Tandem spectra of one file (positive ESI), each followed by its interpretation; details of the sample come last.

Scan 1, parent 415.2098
327.1754 (rel. int. 17) C15H28NaO6+
325.1649 (rel. int. 5) C17H25O6+
237.1122 (rel. int. 18) C13H17O4+
219.0993 (rel. int. 100) C11H16NaO3+
Annotation: Tentative composition C22H32NaO6+. Retention time: 3.7 min.

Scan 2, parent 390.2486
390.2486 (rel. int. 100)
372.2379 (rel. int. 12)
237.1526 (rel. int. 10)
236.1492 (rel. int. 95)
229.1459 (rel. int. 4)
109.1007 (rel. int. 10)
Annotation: Neutral losses: H2O to 372.2379. Small ions: 109.1007 C8H13+. Formula: undetermined. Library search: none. Retention time: 3.9 min.

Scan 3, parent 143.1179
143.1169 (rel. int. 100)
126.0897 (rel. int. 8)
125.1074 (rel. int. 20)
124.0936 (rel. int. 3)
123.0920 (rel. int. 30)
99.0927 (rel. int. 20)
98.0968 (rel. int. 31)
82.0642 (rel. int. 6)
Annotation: Ion C7H15N2O+, likely [M+H]+ of C7H14N2O; structure open. Retention time: 0.3 min.

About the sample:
Source given for the study: food metagenome
MS platform: maXis
Sample metadata: food category: food_source_NOS; extract: ethanol-water (19:1); material: Algae_dried; setting: solid material, frozen; method: C18 reverse phase UHPLC, ESI positive, Bruker maXis impact HD
Project: GFOP - Food - Beverage - Data set 1
Tags: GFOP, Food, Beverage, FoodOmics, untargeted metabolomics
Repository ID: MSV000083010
